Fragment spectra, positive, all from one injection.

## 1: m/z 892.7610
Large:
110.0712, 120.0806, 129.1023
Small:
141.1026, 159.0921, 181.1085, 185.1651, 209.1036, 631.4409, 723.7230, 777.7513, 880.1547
Low-mass fragments fit 141.1026 C7H13N2O+, 129.1023 C6H13N2O+, 120.0806 C8H10N+, 110.0712 C5H8N3+. Possible markers: 120.0806 (phenylalanine immonium), 110.0712 (histidine immonium). The spectrum may be mixed. tR 14.5 min. Collision energy 50.

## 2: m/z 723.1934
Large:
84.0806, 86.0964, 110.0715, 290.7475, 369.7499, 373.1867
Low-mass fragments fit 110.0715 C5H8N3+, 86.0964 C5H12N+, 84.0806 C5H10N+. Possible markers: 110.0715 (histidine immonium), 86.0964 (leucine or isoleucine immonium), 84.0806 (lysine or pipecolate immonium). The spectrum may be mixed. tR 14.5 min. Collision energy 50.

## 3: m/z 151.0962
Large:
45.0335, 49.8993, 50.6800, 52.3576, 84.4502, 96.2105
The ion is C6H15O4+. A better scan would help confirm this. Much of the strong signal is not assigned to this ion. tR 14.5 min. Collision energy 50.

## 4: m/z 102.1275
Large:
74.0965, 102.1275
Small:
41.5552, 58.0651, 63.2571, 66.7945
Likely formula C6H15N ([M+H]+, ion C6H16N+). Likely class: Organonitrogen compounds. Estimated probability 0.91. tR 14.5 min. Collision energy 50.
Fragment ions: 102.1275: C6H16N+ precursor; 74.0965: C4H12N+ loss of C2H4; 58.0651: C3H8N+ loss of C3H8
Candidates for C6H15N [M+H]+, with the chance of each: Triethylamine, CCN(CC)CC 0.50; other 0.50

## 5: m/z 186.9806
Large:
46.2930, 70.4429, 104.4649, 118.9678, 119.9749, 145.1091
Reads as inorganic or metal-containing ion. A better scan would help confirm this. Estimated probability 0.78. tR 14.5 min. Collision energy 50.

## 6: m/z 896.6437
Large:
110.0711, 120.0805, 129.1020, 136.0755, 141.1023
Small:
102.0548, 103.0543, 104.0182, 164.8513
Low-mass fragments fit 141.1023 C7H13N2O+, 136.0755 C8H10NO+, 129.1020 C6H13N2O+, 120.0805 C8H10N+, 110.0711 C5H8N3+, 103.0543 C8H7+, 102.0548 C4H8NO2+. Possible markers: 120.0805 (phenylalanine immonium), 110.0711 (histidine immonium). tR 14.5 min. Collision energy 50.

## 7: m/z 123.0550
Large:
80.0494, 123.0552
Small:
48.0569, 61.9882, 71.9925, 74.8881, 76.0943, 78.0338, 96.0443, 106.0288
Likely Nicotinamide, NC(=O)c1cccnc1 or a close isomer (C6H6N2O, [M+H]+). Likely class: Pyridines and derivatives. Estimated probability 0.76. tR 14.5 min. Collision energy 50.
Fragment ions: 123.0552: C6H7N2O+ precursor; 106.0288: C6H4NO+ loss of NH3; 96.0443: C5H6NO+ loss of HCN; 80.0494: C5H6N+ loss of HNCO; 78.0338: C5H4N+ loss of CH3NO
Candidates for C6H6N2O [M+H]+, with the chance of each: Nicotinamide, NC(=O)c1cccnc1 0.46; other 0.54

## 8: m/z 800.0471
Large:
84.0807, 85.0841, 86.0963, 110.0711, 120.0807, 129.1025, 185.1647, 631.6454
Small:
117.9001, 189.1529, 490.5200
Low-mass fragments fit 129.1025 C6H13N2O+, 120.0807 C8H10N+, 110.0711 C5H8N3+, 86.0963 C5H12N+, 84.0807 C5H10N+. Possible markers: 120.0807 (phenylalanine immonium), 110.0711 (histidine immonium), 86.0963 (leucine or isoleucine immonium). tR 14.5 min. Collision energy 50.

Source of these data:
Acquired on: Thermo Orbitrap Exploris 240
Run type: pooled QC
Run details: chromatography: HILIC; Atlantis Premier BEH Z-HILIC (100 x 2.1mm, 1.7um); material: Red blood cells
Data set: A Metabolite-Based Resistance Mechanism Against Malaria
